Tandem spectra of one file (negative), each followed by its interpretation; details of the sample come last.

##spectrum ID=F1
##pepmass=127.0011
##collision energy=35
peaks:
m/z=59.0135, I=100, ann=C2H3O2- (loss of CHNaO2)
m/z=118.9380, I=8
m/z=104.8029, I=7
m/z=80.6076, I=7
m/z=65.6300, I=7
m/z=72.3536, I=6
m/z=89.3169, I=6
m/z=70.2614, I=6
m/z=79.9042, I=6
m/z=74.4754, I=6
m/z=61.2637, I=6
//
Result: Ion formula probably C3H4NaO4-. This ion alone may not settle the call. Estimated probability 0.74. tR 411 s.

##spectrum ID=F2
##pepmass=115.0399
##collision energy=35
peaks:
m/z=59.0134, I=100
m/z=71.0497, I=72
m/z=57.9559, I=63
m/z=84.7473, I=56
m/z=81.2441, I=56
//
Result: Ion formula probably C5H7O3-. Some main peaks are unassigned, so the spectrum may be mixed. The spectrum may be mixed. tR 412 s.

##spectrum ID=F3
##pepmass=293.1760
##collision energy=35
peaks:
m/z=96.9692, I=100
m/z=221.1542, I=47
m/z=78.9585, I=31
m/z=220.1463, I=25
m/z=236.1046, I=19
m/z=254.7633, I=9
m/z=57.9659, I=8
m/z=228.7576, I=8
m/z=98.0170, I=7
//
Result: The ion is C17H25O4-. Some main peaks are unassigned, so the spectrum may be mixed. tR 413 s.

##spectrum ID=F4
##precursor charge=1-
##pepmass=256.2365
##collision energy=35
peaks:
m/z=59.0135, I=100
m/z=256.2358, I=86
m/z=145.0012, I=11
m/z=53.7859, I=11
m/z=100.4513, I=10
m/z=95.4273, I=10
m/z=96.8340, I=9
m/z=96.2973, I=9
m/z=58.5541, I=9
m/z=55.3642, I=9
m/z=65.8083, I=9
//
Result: The ion is C16H31O2-. The selected precursor is its M+1 isotope peak. Estimated probability 0.96. tR 413 s.

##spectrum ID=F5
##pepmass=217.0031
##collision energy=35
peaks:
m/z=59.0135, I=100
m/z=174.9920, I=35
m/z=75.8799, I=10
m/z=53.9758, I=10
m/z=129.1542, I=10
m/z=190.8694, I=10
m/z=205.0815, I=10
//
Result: Neutral losses: C2H2O to 174.9920. Formula candidates: C4H11O6P2- (score 0.20, explains 50%). tR 414 s.

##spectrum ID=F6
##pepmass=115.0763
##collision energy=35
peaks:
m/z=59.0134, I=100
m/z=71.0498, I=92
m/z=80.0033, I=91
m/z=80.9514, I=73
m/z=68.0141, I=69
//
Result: Ion formula probably C6H11O2-. A better scan would help confirm this. Some main peaks are unassigned, so the spectrum may be mixed. The spectrum may be mixed. tR 414 s.

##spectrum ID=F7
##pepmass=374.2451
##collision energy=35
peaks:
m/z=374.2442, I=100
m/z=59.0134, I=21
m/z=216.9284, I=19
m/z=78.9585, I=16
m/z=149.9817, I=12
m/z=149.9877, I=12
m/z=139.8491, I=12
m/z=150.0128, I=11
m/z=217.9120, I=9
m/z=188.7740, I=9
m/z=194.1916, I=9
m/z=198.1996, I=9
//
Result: Ion formula probably C21H32N3O3-. This ion alone may not settle the call. tR 414 s.

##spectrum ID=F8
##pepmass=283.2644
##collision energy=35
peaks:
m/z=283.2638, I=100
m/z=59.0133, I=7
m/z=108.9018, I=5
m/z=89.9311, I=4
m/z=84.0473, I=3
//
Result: The ion is C18H35O2-. tR 415 s.

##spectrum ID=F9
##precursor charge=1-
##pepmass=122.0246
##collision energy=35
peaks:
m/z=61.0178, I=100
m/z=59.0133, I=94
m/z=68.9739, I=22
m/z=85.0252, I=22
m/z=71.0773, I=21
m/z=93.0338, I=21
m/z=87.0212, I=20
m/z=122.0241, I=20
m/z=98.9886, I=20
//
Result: The ion is C6H4NO2-. A better scan would help confirm this. tR 416 s.

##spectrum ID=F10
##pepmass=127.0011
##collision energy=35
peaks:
m/z=59.0135, I=100, ann=C2H3O2- (loss of CHNaO2)
m/z=62.9745, I=7
m/z=62.9689, I=7
m/z=63.0823, I=6
//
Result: Ion formula probably C3H4NaO4-. This ion alone may not settle the call. Estimated probability 0.75. tR 417 s.

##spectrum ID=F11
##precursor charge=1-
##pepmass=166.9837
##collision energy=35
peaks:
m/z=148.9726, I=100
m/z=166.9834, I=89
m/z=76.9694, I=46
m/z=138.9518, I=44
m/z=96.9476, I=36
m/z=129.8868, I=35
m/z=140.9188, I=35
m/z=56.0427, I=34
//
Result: Reads as inorganic or metal-containing ion. Estimated probability 0.65. tR 417 s.

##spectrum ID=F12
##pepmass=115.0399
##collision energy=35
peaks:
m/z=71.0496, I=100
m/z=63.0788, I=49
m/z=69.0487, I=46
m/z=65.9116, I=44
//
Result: The ion is C5H7O3-. A better scan would help confirm this. Some main peaks are unassigned, so the spectrum may be mixed. The spectrum may be mixed. tR 417 s.

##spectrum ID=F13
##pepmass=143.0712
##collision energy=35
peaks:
m/z=59.0135, I=100, ann=C2H3O2- (loss of C5H8O)
m/z=80.9163, I=3
m/z=61.0176, I=3
m/z=96.9688, I=2
m/z=60.0168, I=2
//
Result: Likely formula C7H12O3 ([M-H]-, ion C7H11O3-). Estimated probability 0.70. The spectrum may be mixed. tR 418 s.

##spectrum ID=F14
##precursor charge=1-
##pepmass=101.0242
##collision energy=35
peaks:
m/z=59.0135, I=100, ann=C2H3O2- (loss of C2H2O)
m/z=98.0470, I=15
m/z=67.0579, I=15
m/z=76.1054, I=13
//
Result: The ion is C4H5O3-. A better scan would help confirm this. Estimated probability 0.98. tR 419 s.

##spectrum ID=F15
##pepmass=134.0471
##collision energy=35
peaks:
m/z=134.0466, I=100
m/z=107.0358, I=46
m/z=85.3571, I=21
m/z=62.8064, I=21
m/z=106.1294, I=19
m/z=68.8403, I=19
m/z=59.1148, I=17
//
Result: The ion is C5H4N5-. A better scan would help confirm this. tR 419 s.

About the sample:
Organism or sample type: Vibrio cholerae
Mass spectrometer: Thermo Fusion Orbitrap
Strain: N16961 background
Method: hilic neg
Material: bacterial cells
Sample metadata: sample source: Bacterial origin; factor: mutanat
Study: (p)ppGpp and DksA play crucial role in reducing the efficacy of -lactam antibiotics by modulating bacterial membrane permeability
